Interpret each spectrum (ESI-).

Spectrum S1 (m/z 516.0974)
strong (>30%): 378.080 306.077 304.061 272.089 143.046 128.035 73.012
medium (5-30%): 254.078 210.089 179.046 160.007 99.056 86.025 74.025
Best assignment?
Fragments with one fitting formula: 143.046 C5H7N2O3-, 128.035 C5H6NO3-, 99.056 C4H7N2O-, 86.025 C3H4NO2-, 74.025 C2H4NO2-. Commonly read as 74.025 (glycinate), though other structures fit. Formula: undetermined. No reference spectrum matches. Collision energy 27.5.

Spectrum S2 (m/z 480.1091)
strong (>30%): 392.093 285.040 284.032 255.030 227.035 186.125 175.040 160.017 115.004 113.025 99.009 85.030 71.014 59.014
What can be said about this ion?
Fragments with one fitting formula: 115.004 C4H3O4-, 113.025 C5H5O3-, 99.009 C4H3O3-, 85.030 C4H5O2-, 71.014 C3H3O2-, 59.014 C2H3O2-. Commonly read as 113.025 (hexuronic acid or hexose fragment), though other structures fit. Formula: undetermined. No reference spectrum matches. Collision energy 27.5.

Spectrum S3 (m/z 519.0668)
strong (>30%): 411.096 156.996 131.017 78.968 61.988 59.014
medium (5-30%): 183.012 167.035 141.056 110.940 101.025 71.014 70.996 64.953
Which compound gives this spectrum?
Fragments with one fitting formula: 141.056 C7H9O3-, 101.025 C4H5O3-, 71.014 C3H3O2-, 59.014 C2H3O2-. Tentative formulas, best first: C20H24ClN2O8S2- 0.17. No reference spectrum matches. Collision energy 27.5.

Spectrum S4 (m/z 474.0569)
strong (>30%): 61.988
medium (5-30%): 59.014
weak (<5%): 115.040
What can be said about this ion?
Fragments with one fitting formula: 59.014 C2H3O2-. Tentative formulas, best first: C18H21ClN3O6S2- 0.30. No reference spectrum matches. Collision energy 27.5.

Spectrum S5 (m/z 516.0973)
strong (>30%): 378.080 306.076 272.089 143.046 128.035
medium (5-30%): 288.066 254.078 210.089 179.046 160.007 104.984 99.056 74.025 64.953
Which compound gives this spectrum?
Fragments with one fitting formula: 143.046 C5H7N2O3-, 128.035 C5H6NO3-, 99.056 C4H7N2O-, 74.025 C2H4NO2-. Commonly read as 74.025 (glycinate), though other structures fit. Formula: undetermined. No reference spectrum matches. Collision energy 27.5.

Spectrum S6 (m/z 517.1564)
strong (>30%): 175.040 [C10H7O3-] 160.017
medium (5-30%): 397.114 [C18H21O10-] 235.062 [C12H11O5-] 193.051 [C10H9O4-] 134.037 [C8H6O2-•] 132.022 89.025 [C3H5O3-] 71.014 [C3H3O2-] 59.014 [C2H3O2-]
weak (<5%): 179.057 [C6H11O6-] 176.043 113.025 [C5H5O3-] 101.025 [C4H5O3-]
Which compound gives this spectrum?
Tentatively COc1cc(C=CC(=O)OCC2OC(CO)(OC3OC(CO)C(O)C(O)C3O)C(O)C2O)ccc1O or a related isomer (C22H30O14, [M-H]-). Collision energy 27.5.
Candidates for C22H30O14 [M-H]-, with the chance of each: Arillatose B, COc1cc(C=CC(=O)OCC2OC(OC3(CO)OC(CO)C(O)C3O)C(O)C(O)C2O)ccc1O 16% | COc1cc(C=CC(=O)OCC2OC(CO)(OC3OC(CO)C(O)C(O)C3O)C(O)C2O)ccc1O 7% | something else 77%

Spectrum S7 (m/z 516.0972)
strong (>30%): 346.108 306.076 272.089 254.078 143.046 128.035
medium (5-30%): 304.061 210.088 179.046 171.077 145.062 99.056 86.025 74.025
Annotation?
Fragments with one fitting formula: 171.077 C7H11N2O3-, 145.062 C5H9N2O3-, 143.046 C5H7N2O3-, 128.035 C5H6NO3-, 99.056 C4H7N2O-, 86.025 C3H4NO2-, 74.025 C2H4NO2-. Commonly read as 74.025 (glycinate), though other structures fit. Formula: undetermined. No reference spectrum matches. Collision energy 27.5.

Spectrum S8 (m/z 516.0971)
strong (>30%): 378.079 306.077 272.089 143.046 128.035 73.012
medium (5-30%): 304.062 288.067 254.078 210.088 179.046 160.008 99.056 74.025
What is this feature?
Fragments with one fitting formula: 143.046 C5H7N2O3-, 128.035 C5H6NO3-, 99.056 C4H7N2O-, 74.025 C2H4NO2-. Commonly read as 74.025 (glycinate), though other structures fit. Formula: undetermined. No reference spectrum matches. Collision energy 27.5.

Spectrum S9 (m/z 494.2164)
strong (>30%): 431.220 152.996 [C3H6O5P-] 78.959 [O3P-]
medium (5-30%): 96.970 [H2O4P-] 61.988
weak (<5%): 432.225
Which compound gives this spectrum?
Ion C21H37NO10P-, likely [M-H]- of C21H38NO10P; structure open. Collision energy 27.5.

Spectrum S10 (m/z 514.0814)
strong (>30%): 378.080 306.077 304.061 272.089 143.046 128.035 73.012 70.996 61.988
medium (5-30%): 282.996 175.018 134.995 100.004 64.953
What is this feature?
Fragments with one fitting formula: 143.046 C5H7N2O3-, 128.035 C5H6NO3-, 100.004 C3H2NO3-. Formula: undetermined. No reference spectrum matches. Collision energy 27.5.

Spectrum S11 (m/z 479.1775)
strong (>30%): 99.045 [C5H7O2-] 61.988 59.014 [C2H3O2-] 57.034 [C3H5O-]
medium (5-30%): 317.116 273.124 178.051 134.061 125.024 [C6H5O3-] 101.024 [C4H5O3-] 85.029 [C4H5O2-] 71.014 [C3H3O2-]
weak (<5%): 138.056 104.984
Which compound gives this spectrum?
The ion is C20H31O13-. Collision energy 27.5.

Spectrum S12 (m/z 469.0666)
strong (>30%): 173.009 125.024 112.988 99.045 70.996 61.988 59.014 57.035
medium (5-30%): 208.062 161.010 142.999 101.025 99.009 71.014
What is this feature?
Fragments with one fitting formula: 173.009 C6H5O6-, 142.999 C5H3O5-, 125.024 C6H5O3-, 101.025 C4H5O3-, 99.045 C5H7O2-, 99.009 C4H3O3-, 71.014 C3H3O2-, 59.014 C2H3O2-, 57.035 C3H5O-. Tentative formulas, best first: C17H17N4O10S- 0.16. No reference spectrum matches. Collision energy 27.5.

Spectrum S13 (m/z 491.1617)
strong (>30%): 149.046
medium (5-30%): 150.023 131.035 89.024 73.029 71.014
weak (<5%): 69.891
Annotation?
Tentative formulas, best first: C30H23N2O5- 0.70. If right, neutral C30H24N2O5, [M-H]-. If C30H23N2O5-: fragment formulas: 149.046 C5H9O5-, 131.035 C5H7O4-, 89.024 C3H5O3-, 73.029 C3H5O2-, 71.014 C3H3O2-. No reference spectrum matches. Collision energy 27.5.

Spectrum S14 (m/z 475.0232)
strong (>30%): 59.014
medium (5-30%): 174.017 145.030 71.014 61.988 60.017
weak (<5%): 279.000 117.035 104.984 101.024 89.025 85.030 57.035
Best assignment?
Fragments with one fitting formula: 71.014 C3H3O2-, 59.014 C2H3O2-. Tentative formulas, best first: C15H15N4O10S2- 0.09. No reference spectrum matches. Collision energy 27.5.

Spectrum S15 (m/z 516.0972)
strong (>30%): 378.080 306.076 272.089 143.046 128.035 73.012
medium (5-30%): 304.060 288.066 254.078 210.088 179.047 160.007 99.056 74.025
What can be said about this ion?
Fragments with one fitting formula: 143.046 C5H7N2O3-, 128.035 C5H6NO3-, 99.056 C4H7N2O-, 74.025 C2H4NO2-. Commonly read as 74.025 (glycinate), though other structures fit. Formula: undetermined. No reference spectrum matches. Collision energy 27.5.

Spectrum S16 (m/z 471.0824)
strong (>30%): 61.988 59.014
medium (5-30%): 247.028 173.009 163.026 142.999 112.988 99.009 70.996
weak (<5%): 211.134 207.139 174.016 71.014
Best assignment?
Fragments with one fitting formula: 173.009 C6H5O6-, 142.999 C5H3O5-, 99.009 C4H3O3-, 59.014 C2H3O2-. Formula: undetermined. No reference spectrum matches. Collision energy 27.5.

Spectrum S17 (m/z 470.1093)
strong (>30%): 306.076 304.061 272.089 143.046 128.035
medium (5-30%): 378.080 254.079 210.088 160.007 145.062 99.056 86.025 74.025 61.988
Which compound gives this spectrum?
Fragments with one fitting formula: 145.062 C5H9N2O3-, 143.046 C5H7N2O3-, 128.035 C5H6NO3-, 99.056 C4H7N2O-, 86.025 C3H4NO2-, 74.025 C2H4NO2-. Commonly read as 74.025 (glycinate), though other structures fit. Tentative formulas, best first: C15H24N3O12S- 0.27. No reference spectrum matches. Collision energy 27.5.

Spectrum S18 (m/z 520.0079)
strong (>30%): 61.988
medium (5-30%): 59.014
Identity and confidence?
Fragments with one fitting formula: 59.014 C2H3O2-. Formula: undetermined. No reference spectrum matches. Collision energy 27.5.

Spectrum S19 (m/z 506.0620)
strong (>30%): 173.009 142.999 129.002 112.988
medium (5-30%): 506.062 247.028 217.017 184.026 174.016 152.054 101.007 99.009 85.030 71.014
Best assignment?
Fragments with one fitting formula: 142.999 C5H3O5-, 99.009 C4H3O3-, 85.030 C4H5O2-, 71.014 C3H3O2-. Formula: undetermined. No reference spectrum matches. Collision energy 27.5.

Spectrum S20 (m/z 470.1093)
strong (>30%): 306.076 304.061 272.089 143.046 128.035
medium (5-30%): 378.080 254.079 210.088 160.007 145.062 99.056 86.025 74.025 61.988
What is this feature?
Fragments with one fitting formula: 145.062 C5H9N2O3-, 143.046 C5H7N2O3-, 128.035 C5H6NO3-, 99.056 C4H7N2O-, 86.025 C3H4NO2-, 74.025 C2H4NO2-. Commonly read as 74.025 (glycinate), though other structures fit. Tentative formulas, best first: C15H24N3O12S- 0.27. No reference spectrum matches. Collision energy 27.5.

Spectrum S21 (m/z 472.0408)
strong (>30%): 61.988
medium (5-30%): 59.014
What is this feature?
Fragments with one fitting formula: 59.014 C2H3O2-. Tentative formulas, best first: C14H18NO15S- 0.28. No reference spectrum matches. Collision energy 27.5.

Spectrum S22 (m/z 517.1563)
strong (>30%): 175.040 [C10H7O3-] 160.017
medium (5-30%): 397.114 [C18H21O10-] 235.061 [C12H11O5-] 193.051 [C10H9O4-] 134.037 [C8H6O2-•] 132.022 89.024 [C3H5O3-] 71.014 [C3H3O2-] 59.014 [C2H3O2-]
weak (<5%): 179.055 176.044 113.025 [C5H5O3-] 101.025
Annotation?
Tentatively COc1cc(C=CC(=O)OCC2OC(CO)(OC3OC(CO)C(O)C(O)C3O)C(O)C2O)ccc1O or a related isomer (C22H30O14, [M-H]-). Collision energy 27.5.
Candidates for C22H30O14 [M-H]-, with the chance of each: Arillatose B, COc1cc(C=CC(=O)OCC2OC(OC3(CO)OC(CO)C(O)C3O)C(O)C(O)C2O)ccc1O 16% | COc1cc(C=CC(=O)OCC2OC(CO)(OC3OC(CO)C(O)C(O)C3O)C(O)C2O)ccc1O 7% | something else 77%

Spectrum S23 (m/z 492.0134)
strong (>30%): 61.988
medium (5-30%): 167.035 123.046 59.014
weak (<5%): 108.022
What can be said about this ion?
Fragments with one fitting formula: 123.046 C7H7O2-, 59.014 C2H3O2-. Formula: undetermined. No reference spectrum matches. Collision energy 27.5.

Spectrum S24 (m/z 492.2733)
strong (>30%): 295.228 [C18H31O3-]
medium (5-30%): 492.273 [precursor] 296.231 277.217 [C18H29O2-] 195.139 [C12H19O2-] 78.959 [O3P-]
weak (<5%): 214.049 [C5H13NO6P-]
Annotation?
A weak lead: LPE 18:2;O, C23H44NO8P, [M-H]-. Collision energy 27.5.

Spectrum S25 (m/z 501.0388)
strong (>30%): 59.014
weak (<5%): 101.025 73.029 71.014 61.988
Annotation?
Fragments with one fitting formula: 59.014 C2H3O2-. Tentative formulas, best first: C17H17N4O10S2- 0.21. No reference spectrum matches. Collision energy 27.5.

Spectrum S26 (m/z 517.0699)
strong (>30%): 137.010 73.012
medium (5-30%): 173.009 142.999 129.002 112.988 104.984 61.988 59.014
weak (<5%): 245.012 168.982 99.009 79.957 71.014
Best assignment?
Fragments with one fitting formula: 142.999 C5H3O5-, 59.014 C2H3O2-. Formula: undetermined. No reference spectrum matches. Collision energy 27.5.

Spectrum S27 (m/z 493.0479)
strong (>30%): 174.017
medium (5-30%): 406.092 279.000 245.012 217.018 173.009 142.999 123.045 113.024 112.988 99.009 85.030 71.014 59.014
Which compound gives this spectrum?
Fragments with one fitting formula: 173.009 C6H5O6-, 142.999 C5H3O5-, 123.045 C7H7O2-, 113.024 C5H5O3-, 99.009 C4H3O3-, 85.030 C4H5O2-, 71.014 C3H3O2-, 59.014 C2H3O2-. Formula: undetermined. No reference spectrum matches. Collision energy 27.5.

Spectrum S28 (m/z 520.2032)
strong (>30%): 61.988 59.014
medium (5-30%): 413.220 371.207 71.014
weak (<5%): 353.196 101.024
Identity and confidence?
Fragments with one fitting formula: 71.014 C3H3O2-, 59.014 C2H3O2-. Formula: undetermined. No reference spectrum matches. Collision energy 27.5.

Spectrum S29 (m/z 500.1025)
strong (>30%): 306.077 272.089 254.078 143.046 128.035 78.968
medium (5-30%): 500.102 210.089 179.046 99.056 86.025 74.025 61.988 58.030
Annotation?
Fragments with one fitting formula: 143.046 C5H7N2O3-, 128.035 C5H6NO3-, 99.056 C4H7N2O-, 86.025 C3H4NO2-, 74.025 C2H4NO2-, 58.030 C2H4NO-. Commonly read as 74.025 (glycinate), though other structures fit. Tentative formulas, best first: C17H22N7O7S2- 0.25. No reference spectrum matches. Collision energy 27.5.

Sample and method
Study organism: Allium macrostemon
Mass spectrometer: Q Exactive
Title: Reference metabolome of Allium macrostemon, several tissues, redundant spectra removed
